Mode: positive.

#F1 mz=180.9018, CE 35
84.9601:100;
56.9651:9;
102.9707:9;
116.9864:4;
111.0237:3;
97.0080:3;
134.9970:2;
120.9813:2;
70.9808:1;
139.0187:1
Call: Likely inorganic or metal-containing ion. tR 14.6 min.

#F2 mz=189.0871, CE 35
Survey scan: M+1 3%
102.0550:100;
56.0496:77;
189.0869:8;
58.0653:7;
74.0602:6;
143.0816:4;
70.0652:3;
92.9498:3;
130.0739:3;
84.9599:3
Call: [M+H]+ of C7H12N2O4; best candidate, uncertain: 2-[3-(carboxymethyl)imidazolidin-1-yl]acetic acid, O=C(O)CN1CCN(CC(=O)O)C1. Class: Carboxylic acids and derivatives. tR 14.6 min.
Candidates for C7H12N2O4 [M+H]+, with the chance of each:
- 2-[3-(carboxymethyl)imidazolidin-1-yl]acetic acid, O=C(O)CN1CCN(CC(=O)O)C1 0.62
- something else 0.38
Peak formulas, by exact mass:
- 189.0869 C7H13N2O4+ precursor
- 102.0550 C4H8NO2+ loss of C3H5NO2
- 74.0602 C3H8NO+
- 58.0653 C3H8N+
- 56.0496 C3H6N+

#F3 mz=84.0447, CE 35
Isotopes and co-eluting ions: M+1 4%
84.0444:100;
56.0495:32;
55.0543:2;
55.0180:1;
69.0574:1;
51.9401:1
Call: C4H6NO+; most likely C4H5NO as [M+H]+. No structure assigned. tR 14.6 min.
Peak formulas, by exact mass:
- 84.0444 C4H6NO+ precursor
- 56.0495 C3H6N+ loss of CO

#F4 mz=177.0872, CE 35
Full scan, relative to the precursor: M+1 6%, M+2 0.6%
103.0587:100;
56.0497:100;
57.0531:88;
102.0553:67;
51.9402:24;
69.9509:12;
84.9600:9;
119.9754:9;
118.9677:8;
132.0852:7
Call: The ion is C6H13N2O4+. Some main peaks are unassigned, so the spectrum may be mixed. tR 14.6 min.

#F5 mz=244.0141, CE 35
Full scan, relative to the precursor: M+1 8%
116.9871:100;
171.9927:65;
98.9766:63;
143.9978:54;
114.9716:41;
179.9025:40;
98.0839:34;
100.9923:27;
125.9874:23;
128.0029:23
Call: Probably not a sample metabolite as such: iron adduct ion, FeC7H12N2O4+. tR 14.6 min.

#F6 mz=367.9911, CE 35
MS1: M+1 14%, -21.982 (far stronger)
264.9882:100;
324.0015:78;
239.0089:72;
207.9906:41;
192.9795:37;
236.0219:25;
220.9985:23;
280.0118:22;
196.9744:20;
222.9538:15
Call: Probably not a sample metabolite as such: iron adduct ion, FeC9H14NO11+. tR 14.6 min.

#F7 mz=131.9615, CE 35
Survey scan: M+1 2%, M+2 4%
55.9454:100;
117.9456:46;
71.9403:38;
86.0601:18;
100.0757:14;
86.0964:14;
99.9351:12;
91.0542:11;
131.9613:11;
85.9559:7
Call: Likely inorganic or metal-containing ion. This scan alone may not settle the call. tR 14.6 min.

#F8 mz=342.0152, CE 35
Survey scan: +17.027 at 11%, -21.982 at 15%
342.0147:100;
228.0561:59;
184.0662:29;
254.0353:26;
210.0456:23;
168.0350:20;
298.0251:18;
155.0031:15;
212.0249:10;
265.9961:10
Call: Losses from the precursor: CO2 to 298.0251. tR 14.7 min.

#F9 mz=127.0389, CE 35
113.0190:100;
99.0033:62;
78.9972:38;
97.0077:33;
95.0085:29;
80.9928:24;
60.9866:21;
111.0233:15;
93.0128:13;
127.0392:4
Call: The ion is C6H7O3+. Another ion of the same compound would help confirm this. Some main peaks are unassigned, so the spectrum may be mixed. The spectrum may be mixed. tR 14.7 min.

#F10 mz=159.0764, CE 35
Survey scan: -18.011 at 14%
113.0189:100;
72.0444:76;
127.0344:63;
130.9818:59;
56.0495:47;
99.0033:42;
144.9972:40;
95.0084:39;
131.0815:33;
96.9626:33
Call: The ion is C6H11N2O3+. Another ion of the same compound would help confirm this. Some main peaks are unassigned, so the spectrum may be mixed. tR 14.8 min.

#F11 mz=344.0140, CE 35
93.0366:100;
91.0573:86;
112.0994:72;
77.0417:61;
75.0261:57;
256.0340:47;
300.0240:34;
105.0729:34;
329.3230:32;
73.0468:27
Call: Losses from the precursor: CO2 to 300.0240. The spectrum may be mixed. tR 14.8 min.

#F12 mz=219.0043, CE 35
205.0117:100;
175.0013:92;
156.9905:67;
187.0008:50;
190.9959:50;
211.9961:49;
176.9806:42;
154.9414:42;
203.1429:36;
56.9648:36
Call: No confident match or formula. tR 14.8 min.

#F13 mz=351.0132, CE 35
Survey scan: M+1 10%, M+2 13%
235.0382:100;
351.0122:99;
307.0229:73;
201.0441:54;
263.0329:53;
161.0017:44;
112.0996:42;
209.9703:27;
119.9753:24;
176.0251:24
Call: Losses from the precursor: CO2 to 307.0229. tR 14.8 min.

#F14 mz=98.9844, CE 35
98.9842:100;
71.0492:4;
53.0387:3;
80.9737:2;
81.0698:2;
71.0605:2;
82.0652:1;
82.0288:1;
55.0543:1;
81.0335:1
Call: Losses from the precursor: H2O to 80.9737. The spectrum may be mixed. tR 14.8 min.

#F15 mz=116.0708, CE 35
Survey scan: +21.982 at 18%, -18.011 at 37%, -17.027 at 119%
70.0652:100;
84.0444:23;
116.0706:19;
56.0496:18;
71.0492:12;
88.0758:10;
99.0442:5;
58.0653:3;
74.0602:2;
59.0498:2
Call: Likely Proline, O=C(O)C1CCCN1 (C5H9NO2, [M+H]+). Class: Carboxylic acids and derivatives. tR 14.8 min.
Candidates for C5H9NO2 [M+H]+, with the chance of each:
- Proline, O=C(O)C1CCCN1 0.71
- something else 0.29
Peak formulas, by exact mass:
- 116.0706 C5H10NO2+ precursor
- 99.0442 C5H7O2+ loss of NH3
- 88.0758 C4H10NO+ loss of CO
- 84.0444 C4H6NO+ loss of CH4O
- 71.0492 C4H7O+ loss of CH3NO
- 70.0652 C4H8N+ pyrrolinium (proline/pyrrolidine immonium)
- 56.0496 C3H6N+ loss of C2H4O2

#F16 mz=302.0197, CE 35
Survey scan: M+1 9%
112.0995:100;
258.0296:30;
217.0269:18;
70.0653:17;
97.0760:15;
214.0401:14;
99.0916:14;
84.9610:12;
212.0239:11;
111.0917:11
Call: Probably not a sample metabolite as such: iron adduct ion, FeC9H14N2O6+. tR 14.8 min.

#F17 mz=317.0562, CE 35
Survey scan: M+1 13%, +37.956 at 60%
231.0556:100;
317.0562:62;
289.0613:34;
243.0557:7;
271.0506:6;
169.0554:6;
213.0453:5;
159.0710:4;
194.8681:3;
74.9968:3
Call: Losses from the precursor: CO to 289.0613, C3H2O3 to 231.0556. tR 14.8 min.

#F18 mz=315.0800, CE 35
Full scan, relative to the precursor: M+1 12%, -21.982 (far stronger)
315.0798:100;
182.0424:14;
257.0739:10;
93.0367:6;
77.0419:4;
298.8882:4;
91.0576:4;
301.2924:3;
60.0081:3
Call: [M+Na]+ of C10H16N2O8; best candidate, uncertain: EDTA, O=C(O)CN(CCN(CC(=O)O)CC(=O)O)CC(=O)O. Class: Carboxylic acids and derivatives. tR 14.9 min.
Candidates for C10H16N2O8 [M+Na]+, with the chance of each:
- EDTA, O=C(O)CN(CCN(CC(=O)O)CC(=O)O)CC(=O)O 0.62
- something else 0.38
Peak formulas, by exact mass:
- 315.0798 C10H16N2NaO8+ precursor
- 257.0739 C8H14N2NaO6+ loss of C2H2O2
- 182.0424 C6H9NNaO4+
- 60.0081 CH2NO2+

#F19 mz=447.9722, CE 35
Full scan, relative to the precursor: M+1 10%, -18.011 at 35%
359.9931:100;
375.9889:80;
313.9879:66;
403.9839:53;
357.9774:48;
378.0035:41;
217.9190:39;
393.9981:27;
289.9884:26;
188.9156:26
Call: Likely inorganic or metal-containing ion. tR 14.9 min.

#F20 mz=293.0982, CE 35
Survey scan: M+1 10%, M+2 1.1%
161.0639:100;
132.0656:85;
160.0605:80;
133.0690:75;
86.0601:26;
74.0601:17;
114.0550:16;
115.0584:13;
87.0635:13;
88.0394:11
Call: Likely EDTA, O=C(O)CN(CCN(CC(=O)O)CC(=O)O)CC(=O)O (C10H16N2O8, [M+H]+). Class: Carboxylic acids and derivatives. tR 14.9 min.
Candidates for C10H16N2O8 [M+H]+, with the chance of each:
- EDTA, O=C(O)CN(CCN(CC(=O)O)CC(=O)O)CC(=O)O 0.90
- something else 0.10
Peak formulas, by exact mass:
- 160.0605 C6H10NO4+ from *CCN(CC(=O)O)CC(=O)O
- 132.0656 C5H10NO3+
- 114.0550 C5H8NO2+
- 88.0394 C3H6NO2+
- 86.0601 C4H8NO+
- 74.0601 C3H8NO+

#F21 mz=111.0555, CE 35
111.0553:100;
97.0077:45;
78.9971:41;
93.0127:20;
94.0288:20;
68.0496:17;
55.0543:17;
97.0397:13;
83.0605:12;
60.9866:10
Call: C5H7N2O+; most likely C5H6N2O as [M+H]+. No structure assigned. The spectrum may be mixed. tR 14.9 min.

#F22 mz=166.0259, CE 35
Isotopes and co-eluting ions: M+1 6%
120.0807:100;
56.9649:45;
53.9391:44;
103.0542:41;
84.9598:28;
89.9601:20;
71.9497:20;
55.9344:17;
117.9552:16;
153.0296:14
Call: Unknown. tR 15.0 min.

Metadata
MS platform: Thermo Orbitrap ID-X tribrid
Run type: pooled QC
Run details: material: Blood (plasma); chromatography: Reversed phase; Thermo Accucore C18 (100 2.1mm, 2.6um)
Dataset: Metabolomics of COVID patients
